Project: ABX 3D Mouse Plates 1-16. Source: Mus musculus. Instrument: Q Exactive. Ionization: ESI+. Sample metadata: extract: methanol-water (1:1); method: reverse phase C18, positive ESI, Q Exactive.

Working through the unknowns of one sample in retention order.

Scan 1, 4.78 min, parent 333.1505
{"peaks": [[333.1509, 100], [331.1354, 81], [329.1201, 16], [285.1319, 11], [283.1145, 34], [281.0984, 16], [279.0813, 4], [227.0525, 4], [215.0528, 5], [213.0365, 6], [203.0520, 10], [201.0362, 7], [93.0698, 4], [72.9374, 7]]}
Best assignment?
By mass alone: 93.0698 C7H9+. Candidate ion formulas, none certain: C19H25O3S+ (68% of fragment height). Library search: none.

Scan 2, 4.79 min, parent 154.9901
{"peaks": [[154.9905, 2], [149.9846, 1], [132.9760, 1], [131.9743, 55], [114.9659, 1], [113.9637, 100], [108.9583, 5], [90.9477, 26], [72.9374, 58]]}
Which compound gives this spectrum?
Reads as inorganic or metal-containing ion.

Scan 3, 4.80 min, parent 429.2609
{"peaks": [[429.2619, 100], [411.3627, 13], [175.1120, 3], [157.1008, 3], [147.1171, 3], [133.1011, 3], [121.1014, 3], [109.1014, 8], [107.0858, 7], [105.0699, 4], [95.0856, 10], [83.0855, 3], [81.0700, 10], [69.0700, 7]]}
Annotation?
By mass alone: 157.1008 C12H13+, 147.1171 C11H15+, 133.1011 C10H13+, 121.1014 C9H13+, 109.1014 C8H13+, 107.0858 C8H11+, 105.0699 C8H9+, 95.0856 C7H11+, 83.0855 C6H11+, 81.0700 C6H9+, 69.0700 C5H9+. No confident formula. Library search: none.

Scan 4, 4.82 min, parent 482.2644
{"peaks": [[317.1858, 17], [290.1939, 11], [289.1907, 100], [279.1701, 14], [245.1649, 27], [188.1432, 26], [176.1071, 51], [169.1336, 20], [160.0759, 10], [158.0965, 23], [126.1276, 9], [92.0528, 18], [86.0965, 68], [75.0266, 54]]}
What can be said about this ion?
By mass alone: 158.0965 C11H12N+, 126.1276 C8H16N+, 86.0965 C5H12N+. Often a marker: 86.0965 (leucine or isoleucine immonium); isomers are possible. No confident formula. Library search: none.

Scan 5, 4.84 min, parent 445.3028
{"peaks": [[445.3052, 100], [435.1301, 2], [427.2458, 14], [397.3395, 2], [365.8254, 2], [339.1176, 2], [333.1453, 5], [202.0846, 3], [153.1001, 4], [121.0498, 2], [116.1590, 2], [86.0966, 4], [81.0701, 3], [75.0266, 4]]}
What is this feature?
By mass alone: 86.0966 C5H12N+, 81.0701 C6H9+. Often a marker: 86.0966 (leucine or isoleucine immonium); isomers are possible. No confident formula. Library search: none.

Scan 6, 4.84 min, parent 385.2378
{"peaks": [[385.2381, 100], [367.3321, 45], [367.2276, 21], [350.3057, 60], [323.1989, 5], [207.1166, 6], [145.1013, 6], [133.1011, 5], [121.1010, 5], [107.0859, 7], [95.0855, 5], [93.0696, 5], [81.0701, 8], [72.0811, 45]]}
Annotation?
Mass differences fit H2O to 367.2276. By mass alone: 145.1013 C11H13+, 133.1011 C10H13+, 121.1010 C9H13+, 107.0859 C8H11+, 95.0855 C7H11+, 93.0696 C7H9+, 81.0701 C6H9+, 72.0811 C4H10N+. No confident formula. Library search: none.

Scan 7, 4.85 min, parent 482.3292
{"peaks": [[317.1844, 8], [289.1914, 53], [245.1642, 8], [241.1570, 7], [213.1630, 7, "C16H21+"], [176.1075, 24, "C11H14NO+"], [169.1336, 9], [126.1274, 7, "C8H16N+"], [114.0914, 6, "C6H12NO+"], [92.0528, 38, "C3H10NS+"], [86.0966, 46, "C5H12N+"], [84.0811, 6, "C5H10N+"], [75.0266, 100, "C3H7S+"], [70.0654, 6, "C4H8N+"]]}
Identity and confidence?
Tentatively CSCCNC(=O)CCC(C)C1CCC2C3C(O)C(O)C4CC(O)CCC4(C)C3CCC12C (C27H47NO4S, [M+H]+). Likely class: Steroids and steroid derivatives.
Structure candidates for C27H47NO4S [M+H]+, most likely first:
  CSCCNC(=O)CCC(C)C1CCC2C3C(O)C(O)C4CC(O)CCC4(C)C3CCC12C 65%
  CSCCNC(=O)CCC(C)C1CCC2C3C(O)CC4CC(O)CCC4(C)C3CC(O)C12C 6%
  something else 29%

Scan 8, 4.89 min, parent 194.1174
{"peaks": [[194.1177, 100, "C11H16NO2+ (precursor)"], [177.1273, 1], [152.1031, 1], [138.0659, 3], [136.0478, 1], [135.1173, 1], [135.0441, 61, "C8H7O2+"], [133.1013, 1], [109.9588, 1], [107.0853, 1], [107.0491, 2], [95.0853, 1], [84.9597, 1], [58.0656, 17, "C3H8N+"]]}
What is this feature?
Tentatively (4-carboxyphenyl)methyl-trimethylazanium, C[N+](C)(C)Cc1ccc(C(=O)O)cc1 (C11H16NO2, [M]+).
Structure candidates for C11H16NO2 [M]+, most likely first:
  (4-carboxyphenyl)methyl-trimethylazanium, C[N+](C)(C)Cc1ccc(C(=O)O)cc1 57%
  (3-carboxyphenyl)methyl-trimethylazanium, C[N+](C)(C)Cc1cccc(C(=O)O)c1 6%
  something else 37%

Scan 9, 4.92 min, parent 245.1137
{"peaks": [[245.1143, 100, "C11H21N2S2+ (precursor)"], [224.1251, 11], [214.1115, 2], [204.0876, 13, "C9H18NS2+"], [189.0512, 2, "C7H13N2S2+"], [172.1154, 24, "C9H18NS+"], [170.0778, 2], [132.9895, 2, "C3H5N2S2+"], [128.1429, 1], [116.0529, 39, "C5H10NS+"], [105.0702, 1], [59.9908, 12, "CH2NS+"], [57.0704, 21, "C4H9+"], [56.9654, 2]]}
Identity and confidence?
Ion formula probably C11H21N2S2+.

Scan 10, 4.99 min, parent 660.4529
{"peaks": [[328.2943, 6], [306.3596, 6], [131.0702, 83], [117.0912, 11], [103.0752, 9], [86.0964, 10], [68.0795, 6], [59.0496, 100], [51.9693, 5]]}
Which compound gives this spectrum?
Candidate ion formulas, none certain: C31H66NO13+ (75% of fragment height). Under C31H66NO13+: fragment formulas: 131.0702 C6H11O3+, 117.0912 C6H13O2+, 103.0752 C5H11O2+, 59.0496 C3H7O+. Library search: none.

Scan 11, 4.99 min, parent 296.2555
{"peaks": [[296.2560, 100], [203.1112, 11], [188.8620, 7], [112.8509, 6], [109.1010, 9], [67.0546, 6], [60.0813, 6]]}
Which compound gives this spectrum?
Reads as inorganic or metal-containing ion. This scan alone may not settle the call.

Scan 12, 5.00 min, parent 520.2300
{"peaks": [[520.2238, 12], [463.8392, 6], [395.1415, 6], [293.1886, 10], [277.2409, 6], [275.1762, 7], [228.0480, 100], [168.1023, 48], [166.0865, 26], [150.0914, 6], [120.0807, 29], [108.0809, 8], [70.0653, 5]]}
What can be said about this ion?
Candidate ion formulas, none certain: C28H35NNaO7+ (90% of fragment height). Top candidate: [M+Na]+ of C28H35NO7. Under C28H35NNaO7+: fragments: 228.0480 C7H11NNaO6+, 168.1023 C9H14NO2+, 166.0865 C9H12NO2+, 150.0914 C9H12NO+, 120.0807 C8H10N+, 108.0809 C7H10N+, 70.0653 C4H8N+. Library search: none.

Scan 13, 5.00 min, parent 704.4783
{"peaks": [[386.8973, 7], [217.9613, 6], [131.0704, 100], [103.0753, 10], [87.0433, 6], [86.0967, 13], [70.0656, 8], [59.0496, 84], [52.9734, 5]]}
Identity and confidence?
Candidate ion formulas, none certain: C33H70NO14+ (81% of fragment height). Under C33H70NO14+: fragments: 131.0704 C6H11O3+, 103.0753 C5H11O2+, 87.0433 C4H7O2+, 59.0496 C3H7O+. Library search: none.

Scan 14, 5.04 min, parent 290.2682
{"peaks": [[290.2687, 100, "C16H36NO3+ (precursor)"], [272.2570, 2], [242.2478, 44, "C15H32NO+"], [166.0863, 25], [122.0814, 7, "C4H12NO3+"], [118.0861, 2, "C5H12NO2+"], [88.0758, 8, "C4H10NO+"], [85.1009, 2, "C6H13+"], [81.0701, 2], [74.0603, 9, "C3H8NO+"], [71.0858, 4, "C5H11+"], [58.0655, 5, "C3H8N+"], [57.0703, 2, "C4H9+"], [56.0499, 5, "C3H6N+"]]}
Identity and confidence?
Likely formula C16H35NO3 ([M+H]+, ion C16H36NO3+). Likely class: Organonitrogen compounds.
Structure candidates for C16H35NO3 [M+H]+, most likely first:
  N,N-bis(2-hydroxyethyl)dodecan-1-amine oxide, CCCCCCCCCCCC[N+]([O-])(CCO)CCO 49%
  something else 51%

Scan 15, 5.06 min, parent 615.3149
{"peaks": [[615.3171, 7, "C33H44N4NaO6+ (precursor)"], [325.1524, 35], [314.1543, 9], [313.1518, 100], [281.1623, 2], [203.0879, 2], [202.0839, 76, "C10H13NNaO2+"], [190.0840, 2], [189.0759, 2], [188.0681, 2], [147.0651, 2], [146.0578, 12, "C7H9NNaO+"], [140.0683, 3], [59.0495, 5, "C3H7O+"]]}
Identity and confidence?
Likely Urobilinogen, CCC1=C(C)C(Cc2[nH]c(Cc3[nH]c(CC4NC(=O)C(C)=C4CC)c(C)c3CCC(=O)O)c(CCC(=O)O)c2C)NC1=O (C33H44N4O6, [M+Na]+). Likely class: Tetrapyrroles and derivatives.
Structure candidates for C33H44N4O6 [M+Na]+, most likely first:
  Urobilinogen, CCC1=C(C)C(Cc2[nH]c(Cc3[nH]c(CC4NC(=O)C(C)=C4CC)c(C)c3CCC(=O)O)c(CCC(=O)O)c2C)NC1=O 73%
  CCC1=C(C)C(Cc2[nH]c(Cc3[nH]c(CC4NC(=O)C(CC)=C4C)c(C)c3CCC(=O)O)c(CCC(=O)O)c2C)NC1=O 8%
  something else 19%

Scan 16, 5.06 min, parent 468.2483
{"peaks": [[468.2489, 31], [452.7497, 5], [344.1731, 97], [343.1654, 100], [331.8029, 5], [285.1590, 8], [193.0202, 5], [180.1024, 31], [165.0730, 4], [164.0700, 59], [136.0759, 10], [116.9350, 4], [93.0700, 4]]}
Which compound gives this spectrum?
Candidate ion formulas, none certain: C26H34N3O5+ (79% of fragment height). Top candidate: [M+H]+ of C26H33N3O5. Under C26H34N3O5+: main product ions: 343.1654 C19H23N2O4+, 285.1590 C17H21N2O2+, 180.1024 C10H14NO2+, 164.0700 C9H10NO2+, 136.0759 C8H10NO+, 93.0700 C7H9+. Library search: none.

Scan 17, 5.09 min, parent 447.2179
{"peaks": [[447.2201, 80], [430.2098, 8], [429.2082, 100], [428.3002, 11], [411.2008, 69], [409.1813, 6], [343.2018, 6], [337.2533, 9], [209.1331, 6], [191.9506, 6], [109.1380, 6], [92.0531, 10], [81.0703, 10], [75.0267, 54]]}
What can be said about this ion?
Mass differences fit H2O to 429.2082. By mass alone: 81.0703 C6H9+. Candidate ion formulas, none certain: C25H35O5S+ (63% of fragment height). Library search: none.

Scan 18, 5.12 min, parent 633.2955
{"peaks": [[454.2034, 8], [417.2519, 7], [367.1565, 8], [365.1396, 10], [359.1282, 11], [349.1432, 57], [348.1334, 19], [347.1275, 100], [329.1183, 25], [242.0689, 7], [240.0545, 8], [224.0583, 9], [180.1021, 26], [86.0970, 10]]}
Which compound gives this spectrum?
By mass alone: 86.0970 C5H12N+. Candidate ion formulas, none certain: C39H41N2O6+ (86% of fragment height). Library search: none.

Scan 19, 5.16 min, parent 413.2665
{"peaks": [[413.2658, 100, "C24H38NaO4+ (precursor)"], [395.3668, 19], [349.1443, 4], [213.1639, 4, "C16H21+"], [161.1326, 5, "C12H17+"], [159.1164, 17, "C12H15+"], [147.1172, 6, "C11H15+"], [145.1012, 5, "C11H13+"], [133.1012, 4, "C10H13+"], [131.0858, 4, "C10H11+"], [109.1012, 5, "C8H13+"], [107.0860, 5, "C8H11+"], [95.0856, 11, "C7H11+"], [81.0702, 10, "C6H9+"]]}
Which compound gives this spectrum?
Likely formula C24H38O4 ([M+Na]+, ion C24H38NaO4+). This scan alone may not settle the call.
Structure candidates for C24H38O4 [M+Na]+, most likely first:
  3a,7k-chenodeoxy-cholic-acid, CC(CCC(=O)O)C1CCC2C3C(=O)CC4CC(O)CCC4(C)C3CCC12C 15%
  3beta,6beta-Dihydroxychol-4-en-24-oic Acid, CC(CCC(=O)O)C1CCC2C3CC(O)C4=CC(O)CCC4(C)C3CCC12C 14%
  3alpha,12beta-Dihydroxy-5beta-chol-9(11)-en-24-oic Acid, CC(CCC(=O)O)C1CCC2C3CCC4CC(O)CCC4(C)C3=CC(O)C12C 6%
  something else 65%

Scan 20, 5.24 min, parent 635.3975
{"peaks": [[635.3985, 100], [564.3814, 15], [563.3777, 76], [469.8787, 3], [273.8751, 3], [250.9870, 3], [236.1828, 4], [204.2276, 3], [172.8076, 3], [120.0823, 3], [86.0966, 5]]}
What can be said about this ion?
Likely formula C30H60O12 ([M+Na]+, ion C30H60NaO12+). Another ion of the same compound would help confirm this.

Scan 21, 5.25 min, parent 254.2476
{"peaks": [[254.2478, 100, "C16H32NO+ (precursor)"], [236.2385, 6, "C16H30N+"], [224.2373, 19, "C15H30N+"], [213.0796, 6], [98.9841, 6], [97.1010, 5, "C7H13+"], [95.0855, 4, "C7H11+"], [84.9601, 12], [83.0856, 7, "C6H11+"], [81.0700, 7, "C6H9+"], [71.0861, 4, "C5H11+"], [69.0703, 7, "C5H9+"], [67.0546, 7, "C5H7+"], [56.0500, 7, "C3H6N+"]]}
What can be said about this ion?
Likely formula C16H31NO ([M+H]+, ion C16H32NO+).

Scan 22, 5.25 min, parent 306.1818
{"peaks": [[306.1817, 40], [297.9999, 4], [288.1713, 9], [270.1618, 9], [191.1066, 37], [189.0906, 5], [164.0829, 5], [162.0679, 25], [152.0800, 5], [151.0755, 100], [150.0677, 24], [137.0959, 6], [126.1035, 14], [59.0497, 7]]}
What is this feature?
By mass alone: 59.0497 C3H7O+. Candidate ion formulas, none certain: C14H29NO4P+ (88% of fragment height); C16H24N3O3+ (82% of fragment height). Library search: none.

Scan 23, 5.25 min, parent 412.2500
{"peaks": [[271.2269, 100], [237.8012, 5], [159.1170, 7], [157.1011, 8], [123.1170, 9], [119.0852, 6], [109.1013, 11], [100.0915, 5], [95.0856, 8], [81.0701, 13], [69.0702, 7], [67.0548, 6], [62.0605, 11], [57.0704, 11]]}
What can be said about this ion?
By mass alone: 159.1170 C12H15+, 157.1011 C12H13+, 123.1170 C9H15+, 119.0852 C9H11+, 109.1013 C8H13+, 95.0856 C7H11+, 81.0701 C6H9+, 69.0702 C5H9+, 67.0548 C5H7+, 62.0605 C2H8NO+, 57.0704 C4H9+. Candidate ion formulas, none certain: C22H38NO4S+ (83% of fragment height). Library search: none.

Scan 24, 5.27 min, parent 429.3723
{"peaks": [[429.3732, 100, "C29H49O2+ (precursor)"], [411.3618, 9, "C29H47O+"], [159.1170, 14, "C12H15+"], [135.1171, 6, "C10H15+"], [133.1016, 6, "C10H13+"], [121.1015, 7, "C9H13+"], [109.1014, 17, "C8H13+"], [107.0856, 14, "C8H11+"], [95.0858, 26, "C7H11+"], [85.1015, 7, "C6H13+"], [83.0860, 8, "C6H11+"], [81.0702, 16, "C6H9+"], [71.0860, 6, "C5H11+"], [69.0702, 8, "C5H9+"]]}
Best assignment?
Tentatively CCC(CCC(C)C1CCC2C3C(=O)C=C4CC(O)CCC4(C)C3CCC12C)C(C)C or a related isomer (C29H48O2, [M+H]+). Likely class: Steroids and steroid derivatives.
Structure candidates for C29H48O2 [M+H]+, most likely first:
  CCC(CCC(C)C1CCC2C3C(=O)C=C4CC(O)CCC4(C)C3CCC12C)C(C)C 27%
  Stigmastane-3,6-dione, CCC(CCC(C)C1CCC2C3CC(=O)C4CC(=O)CCC4(C)C3CCC12C)C(C)C 8%
  CCC(CCC(C)C1CCC2C3C(C=O)=C4CC(O)CCC4(C)C3CCC12C)C(C)C 4%
  CCC(CCC(C)C1CCC2C3C(=O)C(=O)C4CCCCC4(C)C3CCC12C)C(C)C 3%
  something else 58%

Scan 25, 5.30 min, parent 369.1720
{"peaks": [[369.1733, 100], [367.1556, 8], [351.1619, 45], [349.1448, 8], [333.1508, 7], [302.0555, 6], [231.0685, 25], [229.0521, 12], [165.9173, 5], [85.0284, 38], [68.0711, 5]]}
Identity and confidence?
Probably not a sample metabolite as such: iron adduct ion, FeC18H33O4+.

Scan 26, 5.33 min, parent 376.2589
{"peaks": [[376.2597, 100, "C21H34N3O3+ (precursor)"], [358.2484, 2, "C21H32N3O2+"], [303.1886, 1], [302.1856, 16, "C17H24N3O2+"], [294.1888, 1], [293.1852, 9, "C16H25N2O3+"], [292.2014, 6, "C16H26N3O2+"], [275.1750, 4, "C16H23N2O2+"], [219.1125, 1, "C12H15N2O2+"], [218.1290, 2, "C12H16N3O+"], [210.1126, 1, "C11H16NO3+"], [209.1285, 7, "C11H17N2O2+"], [126.0548, 1, "C6H8NO2+"], [57.0704, 11, "C4H9+"]]}
Best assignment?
Likely CC(C)(C)C(=O)Nc1cc(NC(=O)C(C)(C)C)cc(NC(=O)C(C)(C)C)c1 (C21H33N3O3, [M+H]+). Likely class: Benzene and substituted derivatives.
Structure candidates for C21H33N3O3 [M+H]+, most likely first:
  CC(C)(C)C(=O)Nc1cc(NC(=O)C(C)(C)C)cc(NC(=O)C(C)(C)C)c1 76%
  something else 24%

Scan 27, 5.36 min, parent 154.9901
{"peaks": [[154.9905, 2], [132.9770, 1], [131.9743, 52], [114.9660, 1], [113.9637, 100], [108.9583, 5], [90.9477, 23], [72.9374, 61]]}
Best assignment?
Reads as inorganic or metal-containing ion.

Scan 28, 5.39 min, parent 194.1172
{"peaks": [[194.1176, 100, "C11H16NO2+ (precursor)"], [188.9244, 3], [149.0602, 1], [147.1171, 3], [138.0663, 1], [136.0473, 1], [135.0441, 63, "C8H7O2+"], [119.0853, 1], [111.9687, 1], [107.0492, 4, "C7H7O+"], [81.0698, 1], [58.0656, 18, "C3H8N+"]]}
Which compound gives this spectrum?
Tentatively (4-carboxyphenyl)methyl-trimethylazanium, C[N+](C)(C)Cc1ccc(C(=O)O)cc1 (C11H16NO2, [M]+).
Structure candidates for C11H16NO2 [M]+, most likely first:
  (4-carboxyphenyl)methyl-trimethylazanium, C[N+](C)(C)Cc1ccc(C(=O)O)cc1 58%
  (3-carboxyphenyl)methyl-trimethylazanium, C[N+](C)(C)Cc1cccc(C(=O)O)c1 6%
  something else 36%

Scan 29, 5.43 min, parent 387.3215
{"peaks": [[387.3216, 4, "C21H43N2O4+ (precursor)"], [370.2985, 1], [369.3118, 6, "C21H41N2O3+"], [351.3001, 7, "C21H39N2O2+"], [333.2920, 1], [157.0969, 2], [141.0661, 1], [133.0974, 1], [116.0900, 1], [116.0704, 11, "C5H10NO2+"], [115.0866, 100, "C5H11N2O+"], [97.0765, 1], [70.0655, 26, "C4H8N+"]]}
Identity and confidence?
Tentatively 3-hydroxyhexadecanoyl ornithine, CCCCCCCCCCCCCC(O)CC(=O)NC(CCCN)C(=O)O or a related isomer (C21H42N2O4, [M+H]+). Likely class: Carboxylic acids and derivatives.
Structure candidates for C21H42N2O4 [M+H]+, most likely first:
  3-hydroxyhexadecanoyl ornithine, CCCCCCCCCCCCCC(O)CC(=O)NC(CCCN)C(=O)O 56%
  something else 44%
